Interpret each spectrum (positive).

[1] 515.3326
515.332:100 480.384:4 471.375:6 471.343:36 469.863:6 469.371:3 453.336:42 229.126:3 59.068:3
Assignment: Tentative composition C29H48NaO6+. A better scan would help confirm this. (p = 0.69). Observed at 209 s.
Peak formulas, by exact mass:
  m/z 453.336 C28H46NaO3+ loss of CH2O3
  m/z 471.343 C28H48NaO4+ loss of CO2
  m/z 515.332 C29H48NaO6+ (precursor)

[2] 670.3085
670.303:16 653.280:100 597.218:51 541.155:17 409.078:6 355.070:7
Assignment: Tentative formulas, best first: C32H48NO14+, score 0.26. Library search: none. Observed at 224 s.

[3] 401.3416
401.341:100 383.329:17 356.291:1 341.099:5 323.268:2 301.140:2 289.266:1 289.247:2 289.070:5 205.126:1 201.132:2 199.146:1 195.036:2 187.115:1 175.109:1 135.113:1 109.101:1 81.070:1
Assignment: Likely formula C27H44O2 ([M+H]+, ion C27H45O2+). Observed at 203 s.

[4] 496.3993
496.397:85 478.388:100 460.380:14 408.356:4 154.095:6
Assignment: Tentative composition C29H54NO5+. This ion alone may not settle the call. (p = 0.72). Observed at 191 s.
Peak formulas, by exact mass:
  m/z 460.380 C29H50NO3+ loss of 2 H2O
  m/z 478.388 C29H52NO4+ loss of H2O
  m/z 496.397 C29H54NO5+ (precursor)

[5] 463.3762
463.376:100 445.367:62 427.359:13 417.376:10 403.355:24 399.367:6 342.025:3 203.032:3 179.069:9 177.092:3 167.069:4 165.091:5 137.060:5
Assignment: Likely formula C29H50O4 ([M+H]+, ion C29H51O4+). (p = 0.84). Observed at 194 s.
Possible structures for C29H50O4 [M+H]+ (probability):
  CC1=C(C)C(=O)C2(CCC(C)(O)CCCC(C)CCCC(C)CCCC(C)C)OC2(C)C1=O, p=0.12
  Alpha-Tocospiro A, CC(=O)C1(O)C(C)=C(C)C(=O)C12CCC(C)(CCCC(C)CCCC(C)CCCC(C)C)O2, p=0.11
  CC1=C(CCC(C)(O)CCCC(C)CCCC(C)CCCC(C)C)C(=O)C2(C)OC2(C)C1=O, p=0.11
  CC(=O)C12OC(C)(CCCC(C)CCCC(C)CCCC(C)C)CCC1(O)C(=O)C(C)=C2C, p=0.05
  CC1=C2CCC(C)(CCCC(C)CCCC(C)CCCC(C)C)OC23OC3(C)C(C)(O)C1=O, p=0.03
  none of these, p=0.58
Peak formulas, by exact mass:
  m/z 137.060 C8H9O2+
  m/z 165.091 C10H13O2+
  m/z 177.092 C11H13O2+
  m/z 403.355 C27H47O2+ loss of C2H4O2
  m/z 417.376 C28H49O2+ loss of CH2O2
  m/z 427.359 C29H47O2+ loss of 2 H2O
  m/z 445.367 C29H49O3+ loss of H2O
  m/z 463.376 C29H51O4+ (precursor)

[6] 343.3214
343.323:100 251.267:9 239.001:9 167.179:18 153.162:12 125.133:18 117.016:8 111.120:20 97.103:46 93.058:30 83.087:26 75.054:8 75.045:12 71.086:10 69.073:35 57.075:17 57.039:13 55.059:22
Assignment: Tentative composition C21H43O3+. A better scan would help confirm this. Observed at 208 s.

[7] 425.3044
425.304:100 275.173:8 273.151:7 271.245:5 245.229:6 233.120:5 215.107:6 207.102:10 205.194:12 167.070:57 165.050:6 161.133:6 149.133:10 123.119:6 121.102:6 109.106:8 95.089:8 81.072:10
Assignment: Likely formula C28H40O3 ([M+H]+, ion C28H41O3+). A better scan would help confirm this. (p = 0.90). Observed at 233 s.
Possible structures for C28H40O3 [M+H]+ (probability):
  CCCCCCCc1ccc(-c2ccc(C(=O)OC(C)(C)CCC(C)(C)O)cc2)cc1, p=0.25
  none of these, p=0.75
Peak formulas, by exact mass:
  m/z 149.133 C11H17+
  m/z 161.133 C12H17+
  m/z 167.070 C9H11O3+
  m/z 207.102 C12H15O3+
  m/z 215.107 C14H15O2+
  m/z 425.304 C28H41O3+ (precursor)

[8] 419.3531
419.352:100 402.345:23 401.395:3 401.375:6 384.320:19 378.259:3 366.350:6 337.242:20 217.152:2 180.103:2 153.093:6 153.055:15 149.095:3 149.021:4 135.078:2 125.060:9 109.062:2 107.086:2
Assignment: By mass alone: 153.055 C8H9O3+, 107.086 C8H11+. Formula: undetermined. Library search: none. Observed at 223 s.

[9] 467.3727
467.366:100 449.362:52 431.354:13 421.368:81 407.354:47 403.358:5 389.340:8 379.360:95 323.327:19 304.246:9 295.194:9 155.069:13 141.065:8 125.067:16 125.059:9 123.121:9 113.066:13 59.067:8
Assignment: Mass differences fit H2O to 449.362, 2 H2O to 431.354, CH2O2 to 421.368, C2H4O2 to 407.354. Tentative formulas, best first: C28H51O5+, score 0.96. Top candidate: [M+H]+ of C28H50O5. Under C28H51O5+: fragments: 449.362 C28H49O4+, 431.354 C28H47O3+, 421.368 C27H49O3+, 407.354 C26H47O3+, 403.358 C27H47O2+, 389.340 C26H45O2+, 379.360 C25H47O2+, 125.059 C7H9O2+. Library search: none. Observed at 231 s.

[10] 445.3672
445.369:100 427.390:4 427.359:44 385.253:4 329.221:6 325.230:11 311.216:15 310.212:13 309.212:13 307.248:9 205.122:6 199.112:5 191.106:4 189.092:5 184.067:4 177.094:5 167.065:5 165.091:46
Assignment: Likely formula C29H48O3 ([M+H]+, ion C29H49O3+). Likely class: Prenol lipids. (p = 0.76). Observed at 191 s.
Peak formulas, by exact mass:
  m/z 165.091 C10H13O2+
  m/z 189.092 C12H13O2+
  m/z 191.106 C12H15O2+
  m/z 199.112 C14H15O+
  m/z 205.122 C13H17O2+
  m/z 427.359 C29H47O2+ loss of H2O
  m/z 445.369 C29H49O3+ (precursor)

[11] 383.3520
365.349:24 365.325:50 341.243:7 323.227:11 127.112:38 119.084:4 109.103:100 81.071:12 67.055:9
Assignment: Tentative composition C24H47O3+. Observed at 218 s.

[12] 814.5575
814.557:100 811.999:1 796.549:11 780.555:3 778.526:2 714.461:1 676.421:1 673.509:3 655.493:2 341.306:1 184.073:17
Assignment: Tentative composition C44H81NO10P+. Likely class: Glycerophospholipids. (p = 0.83). Observed at 232 s.
Peak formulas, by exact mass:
  m/z 184.073 C5H15NO4P+
  m/z 341.306 C21H41O3+
  m/z 673.509 C41H69O7+ loss of C3H12NO3P
  m/z 676.421 C34H63NO10P+ loss of C10H18
  m/z 796.549 C44H79NO9P+ loss of H2O
  m/z 814.557 C44H81NO10P+ (precursor)

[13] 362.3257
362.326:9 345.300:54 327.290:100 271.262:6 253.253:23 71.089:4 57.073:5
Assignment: Likely the lipid MG 17:0 (C20H40O4, [M+NH4]+). (p = 0.83). Observed at 193 s.
Peak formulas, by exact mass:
  m/z 253.253 C17H33O+ loss of C3H11NO3
  m/z 271.262 C17H35O2+ loss of C3H9NO2
  m/z 327.290 C20H39O3+ loss of H2O + NH3
  m/z 345.300 C20H41O4+ loss of NH3
  m/z 362.326 C20H44NO4+ (precursor)

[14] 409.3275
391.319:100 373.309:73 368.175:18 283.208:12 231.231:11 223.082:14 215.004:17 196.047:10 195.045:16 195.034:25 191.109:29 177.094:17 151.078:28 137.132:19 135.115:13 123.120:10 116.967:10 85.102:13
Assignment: Mass differences fit H2O to 391.319, 2 H2O to 373.309. By mass alone: 137.132 C10H17+, 85.102 C6H13+. Tentative formulas, best first: C20H45N2O6+, score 0.16. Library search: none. Observed at 236 s.

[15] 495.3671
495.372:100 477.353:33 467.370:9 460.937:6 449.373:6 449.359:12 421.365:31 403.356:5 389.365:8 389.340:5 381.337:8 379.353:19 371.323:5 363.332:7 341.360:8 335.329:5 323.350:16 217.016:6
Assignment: Ion formula C29H51O6+; adduct and structure open. This ion alone may not settle the call. Observed at 231 s.

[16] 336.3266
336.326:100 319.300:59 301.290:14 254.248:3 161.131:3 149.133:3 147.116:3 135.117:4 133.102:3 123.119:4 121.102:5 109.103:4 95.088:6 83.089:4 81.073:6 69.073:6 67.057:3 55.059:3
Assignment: Ion formula C22H42NO+; adduct and structure open. A better scan would help confirm this. (p = 0.98). Observed at 228 s.
Peak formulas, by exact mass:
  m/z 121.102 C9H13+
  m/z 133.102 C10H13+
  m/z 135.117 C10H15+
  m/z 147.116 C11H15+ loss of C11H27NO
  m/z 149.133 C11H17+ loss of C11H25NO
  m/z 254.248 C16H32NO+ loss of C6H10
  m/z 301.290 C22H37+ loss of H2O + NH3
  m/z 319.300 C22H39O+ loss of NH3
  m/z 336.326 C22H42NO+ (precursor)

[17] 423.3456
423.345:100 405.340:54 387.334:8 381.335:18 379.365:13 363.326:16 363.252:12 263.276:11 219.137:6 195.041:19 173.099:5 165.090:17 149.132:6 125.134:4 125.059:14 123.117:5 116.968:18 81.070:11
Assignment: Tentative composition C26H47O4+. Observed at 233 s.

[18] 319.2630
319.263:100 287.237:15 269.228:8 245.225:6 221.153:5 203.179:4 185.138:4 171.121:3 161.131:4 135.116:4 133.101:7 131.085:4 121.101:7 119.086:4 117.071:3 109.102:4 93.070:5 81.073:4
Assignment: Likely formula C21H34O2 ([M+H]+, ion C21H35O2+). Likely class: Fatty Acyls. (p = 0.84). Observed at 238 s.
Peak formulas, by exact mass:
  m/z 93.070 C7H9+
  m/z 109.102 C8H13+
  m/z 117.071 C9H9+
  m/z 119.086 C9H11+
  m/z 121.101 C9H13+ loss of C12H22O2
  m/z 131.085 C10H11+ loss of C11H24O2
  m/z 133.101 C10H13+ loss of C11H22O2
  m/z 135.116 C10H15+ loss of C11H20O2
  m/z 203.179 C15H23+ loss of C6H12O2
  m/z 221.153 C14H21O2+ loss of C7H14
  m/z 269.228 C20H29+ loss of CH6O2
  m/z 287.237 C20H31O+ loss of CH4O
  m/z 319.263 C21H35O2+ (precursor)

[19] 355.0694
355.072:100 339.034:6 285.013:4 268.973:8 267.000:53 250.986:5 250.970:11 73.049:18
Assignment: Likely siloxane background ion. (p = 0.95). Observed at 235 s.

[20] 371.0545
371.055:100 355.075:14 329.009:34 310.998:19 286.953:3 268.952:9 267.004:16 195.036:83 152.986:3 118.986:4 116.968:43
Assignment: Likely metal adduct ion. (p = 0.78). Observed at 203 s.

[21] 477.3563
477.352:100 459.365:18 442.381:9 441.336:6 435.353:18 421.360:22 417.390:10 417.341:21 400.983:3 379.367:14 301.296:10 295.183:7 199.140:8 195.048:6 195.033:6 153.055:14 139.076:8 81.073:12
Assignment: Mass differences fit 2 H2O to 441.336. By mass alone: 139.076 C8H11O2+. Formula: undetermined. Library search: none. Observed at 231 s.

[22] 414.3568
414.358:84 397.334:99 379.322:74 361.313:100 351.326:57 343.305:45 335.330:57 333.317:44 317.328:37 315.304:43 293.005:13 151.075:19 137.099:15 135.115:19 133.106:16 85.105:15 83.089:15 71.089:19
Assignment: Ion formula C24H48NO4+; adduct and structure open. (p = 0.97). Observed at 218 s.
Peak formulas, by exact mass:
  m/z 151.075 C9H11O2+
  m/z 315.304 C23H39+ loss of CH9NO4
  m/z 333.317 C23H41O+ loss of CH7NO3
  m/z 335.330 C23H43O+ loss of CH5NO3
  m/z 351.326 C23H43O2+ loss of CH5NO2
  m/z 379.322 C24H43O3+ loss of H2O + NH3
  m/z 397.334 C24H45O4+ loss of NH3
  m/z 414.358 C24H48NO4+ (precursor)

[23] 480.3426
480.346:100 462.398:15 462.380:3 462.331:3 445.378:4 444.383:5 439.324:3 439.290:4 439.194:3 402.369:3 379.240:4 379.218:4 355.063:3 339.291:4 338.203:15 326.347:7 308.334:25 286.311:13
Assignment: Tentative composition C24H51NO6P+. A better scan would help confirm this. Observed at 194 s.

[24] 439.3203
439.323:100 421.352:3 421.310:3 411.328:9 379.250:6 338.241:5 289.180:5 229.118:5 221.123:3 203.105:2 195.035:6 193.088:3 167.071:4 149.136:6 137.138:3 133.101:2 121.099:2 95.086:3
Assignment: Tentative composition C29H43O3+. Observed at 216 s.

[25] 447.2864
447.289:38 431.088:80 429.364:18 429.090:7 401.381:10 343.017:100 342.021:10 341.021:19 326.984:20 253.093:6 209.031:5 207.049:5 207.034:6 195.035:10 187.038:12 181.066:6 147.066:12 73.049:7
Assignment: Ion formula C28H40NaO3+; adduct and structure open. This ion alone may not settle the call. Some main peaks are unassigned, so the spectrum may be mixed. Observed at 233 s.

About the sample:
Organism: Rattus norvegicus
Material: mammary gland fat pad
Method: QTOF positive mode
Project: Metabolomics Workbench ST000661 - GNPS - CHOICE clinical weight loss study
